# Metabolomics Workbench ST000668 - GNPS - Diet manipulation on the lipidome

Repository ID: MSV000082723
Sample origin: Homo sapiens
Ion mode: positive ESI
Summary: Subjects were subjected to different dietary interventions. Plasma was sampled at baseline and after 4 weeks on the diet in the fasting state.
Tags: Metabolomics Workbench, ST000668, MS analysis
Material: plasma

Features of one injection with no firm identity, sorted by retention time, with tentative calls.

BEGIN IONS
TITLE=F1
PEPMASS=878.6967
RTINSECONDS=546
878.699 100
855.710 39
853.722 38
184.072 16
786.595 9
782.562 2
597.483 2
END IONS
Ion formula probably C52H97NO7P+. This scan alone may not settle the call.

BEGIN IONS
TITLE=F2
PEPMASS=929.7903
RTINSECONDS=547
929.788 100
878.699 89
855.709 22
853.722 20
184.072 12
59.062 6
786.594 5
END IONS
Composition C57H105N2O7+; not identified further. Another ion of the same compound would help confirm this.

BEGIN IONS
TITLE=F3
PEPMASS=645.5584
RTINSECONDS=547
369.350 100 C27H45+
645.558 50 C45H73O2+ precursor
367.332 17
515.409 9
143.015 8
277.213 8
147.117 7 C11H15+
329.213 6
135.116 6 C10H15+
161.131 5 C12H17+
END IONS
A weak lead: CE 18:4, C45H72O2, [M+H]+. Estimated probability 0.59.

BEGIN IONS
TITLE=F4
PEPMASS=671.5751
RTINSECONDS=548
369.350 100 C27H45+
671.573 36 C47H75O2+ precursor
645.560 14 C45H73O2+ (loss of C2H2)
367.335 7 C27H43+
303.231 6 C20H31O2+
END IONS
Likely the lipid CE 20:5 (C47H74O2, [M+H]+). Estimated probability 0.74.

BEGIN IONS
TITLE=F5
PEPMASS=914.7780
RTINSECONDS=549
879.741 100 C57H99O6+ (loss of H2O + NH3)
914.779 45 C57H104NO7+ precursor
597.487 12 C39H65O4+
601.518 6 C39H69O4+
599.503 6 C39H67O4+
893.720 6
902.724 5
END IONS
Ion formula probably C57H104NO7+.

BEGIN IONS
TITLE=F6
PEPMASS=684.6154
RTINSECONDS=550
640.624 100 C40H82NO4+ (loss of CO2)
680.616 93
369.349 31 C27H45+
360.348 12 C21H46NO3+
684.610 11 C41H82NO6+ precursor
675.659 10
370.353 9
645.559 6
371.355 5
367.334 5 C27H43+
663.449 5
467.406 4 C29H55O4+
END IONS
Composition C41H82NO6+; not identified further. This scan alone may not settle the call. Estimated probability 0.93.

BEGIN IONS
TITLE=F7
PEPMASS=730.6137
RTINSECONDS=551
369.351 100 C27H45+
730.609 12 C49H80NO3+ precursor
695.572 11 C49H75O2+ (loss of H2O + NH3)
710.638 8
END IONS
Likely the lipid CE 22:6;O (C49H76O3, [M+NH4]+). Estimated probability 0.84.

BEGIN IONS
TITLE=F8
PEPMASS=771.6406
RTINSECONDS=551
369.350 100 C27H45+
734.639 85
771.635 44 C44H88N2O6P+ precursor
59.062 12
695.575 11 C42H80O5P+ (loss of C2H8N2O)
716.629 10 C42H87NO5P+ (loss of C2HNO)
730.610 8 C42H85NO6P+ (loss of C2H3N)
710.643 5
671.576 5
734.566 5
END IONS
A weak lead: SM 39:2;O2, C44H87N2O6P, [M+H]+. This scan alone may not settle the call. Estimated probability 0.63.

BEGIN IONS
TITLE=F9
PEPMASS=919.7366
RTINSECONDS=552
919.733 100 C57H100NaO7+ precursor
906.727 36 C56H99NaO7+•
776.687 25
734.639 9
771.636 6
369.350 3
184.072 3
END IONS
Ion formula probably C57H100NaO7+.

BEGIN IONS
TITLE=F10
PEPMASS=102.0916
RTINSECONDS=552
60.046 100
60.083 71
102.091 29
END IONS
Ion formula probably C5H12NO+. Some main peaks are unassigned, so the spectrum may be mixed.

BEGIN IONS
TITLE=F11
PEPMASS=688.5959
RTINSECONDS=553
640.627 100
369.350 94 C27H45+
671.576 22 C47H75O2+ (loss of NH3)
319.224 10
301.213 5
END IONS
Ion formula probably C47H78NO2+. Estimated probability 0.66.

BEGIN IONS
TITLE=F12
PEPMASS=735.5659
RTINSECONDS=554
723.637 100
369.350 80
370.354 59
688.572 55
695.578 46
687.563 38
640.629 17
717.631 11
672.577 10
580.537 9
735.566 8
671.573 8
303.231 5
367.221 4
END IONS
Ion formula probably C49H76NaO3+.

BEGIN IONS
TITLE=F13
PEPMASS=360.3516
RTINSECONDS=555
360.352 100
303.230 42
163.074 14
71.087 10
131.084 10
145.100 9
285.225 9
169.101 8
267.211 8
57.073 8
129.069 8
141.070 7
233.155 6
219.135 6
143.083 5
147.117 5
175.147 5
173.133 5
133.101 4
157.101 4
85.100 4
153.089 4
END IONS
Small ions: 157.101 C12H13+, 147.117 C11H15+, 145.100 C11H13+, 141.070 C11H9+, 133.101 C10H13+, 129.069 C10H9+, 85.100 C6H13+. No confident formula. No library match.

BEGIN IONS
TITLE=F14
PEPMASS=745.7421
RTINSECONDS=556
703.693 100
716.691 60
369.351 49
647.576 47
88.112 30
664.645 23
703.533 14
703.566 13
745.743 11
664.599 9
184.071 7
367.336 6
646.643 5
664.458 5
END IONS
Precursor loses C3H6 to 703.693. Small ions: 88.112 C5H14N+. No confident formula. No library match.

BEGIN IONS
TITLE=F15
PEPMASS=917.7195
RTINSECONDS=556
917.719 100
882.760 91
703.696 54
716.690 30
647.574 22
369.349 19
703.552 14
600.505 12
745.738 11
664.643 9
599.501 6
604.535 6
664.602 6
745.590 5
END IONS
Ion formula probably C57H98NaO7+. Another ion of the same compound would help confirm this.

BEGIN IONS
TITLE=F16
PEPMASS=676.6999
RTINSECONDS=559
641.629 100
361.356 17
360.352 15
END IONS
Reads as inorganic or metal-containing ion. Estimated probability 0.80.

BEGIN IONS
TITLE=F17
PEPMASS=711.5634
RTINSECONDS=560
711.568 100 C47H76NaO3+ precursor
369.352 34 C27H45+
370.355 16
343.224 8
647.574 4
367.336 3 C27H43+
693.633 3
682.624 2
648.579 2
325.213 2 C20H30NaO2+
END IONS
Likely the lipid CE 20:4;O (C47H76O3, [M+Na]+). Another ion of the same compound would help confirm this. Estimated probability 0.70.

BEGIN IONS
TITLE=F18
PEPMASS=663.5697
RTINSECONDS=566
369.351 100 C27H45+
647.573 45
295.226 31 C18H31O3+
663.567 22 C45H75O3+ precursor
367.335 12 C27H43+
277.215 11 C18H29O2+
640.626 5
END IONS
C45H75O3+; most likely C45H74O3 as [M+H]+. No structure assigned. Class: Steroids and steroid derivatives. Estimated probability 0.96.
Chance of each structure for C45H74O3 [M+H]+: CCCCCc1oc(CCCCCCC(=O)OC2CCC3(C)C(=CCC4C3CCC3(C)C(C(C)CCCC(C)C)CCC43)C2)c(C)c1C: 14%; other: 86%

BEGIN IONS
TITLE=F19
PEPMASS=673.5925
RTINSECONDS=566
369.351 100 C27H45+
673.589 32 C47H77O2+ precursor
370.354 20
664.571 13
367.335 11 C27H43+
647.571 10 C45H75O2+ (loss of C2H2)
295.225 6
663.566 6
664.642 5
305.248 4 C20H33O2+
END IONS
Likely the lipid CE 20:4 (C47H76O2, [M+H]+). This scan alone may not settle the call. Estimated probability 0.84.

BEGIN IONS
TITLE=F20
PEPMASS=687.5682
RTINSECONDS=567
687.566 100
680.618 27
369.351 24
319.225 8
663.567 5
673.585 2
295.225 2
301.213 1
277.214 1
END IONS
Ion formula probably C45H76NaO3+. The call may need more than this one scan.

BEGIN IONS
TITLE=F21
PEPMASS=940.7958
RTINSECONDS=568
905.757 100 C59H101O6+ (loss of H2O + NH3)
940.794 91 C59H106NO7+ precursor
603.533 56 C39H71O4+
855.740 34 C55H99O6+ (loss of C4H7NO)
890.774 27 C55H104NO7+ (loss of C4H2)
577.517 22 C37H69O4+
774.672 16 C49H90O6+•
623.500 11 C41H67O4+
723.636 8
599.499 8 C39H67O4+
873.740 7
721.621 7
687.566 7
285.221 5 C20H29O+
573.485 5 C37H65O4+
END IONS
Ion formula probably C59H106NO7+. This scan alone may not settle the call. Estimated probability 0.81.

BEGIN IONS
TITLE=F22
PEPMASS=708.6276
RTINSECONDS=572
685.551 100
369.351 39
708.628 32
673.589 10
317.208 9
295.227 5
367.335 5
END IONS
C47H82NO3+; most likely C47H78O3 as [M+NH4]+. No structure assigned. Some main peaks are unassigned, so the spectrum may be mixed.
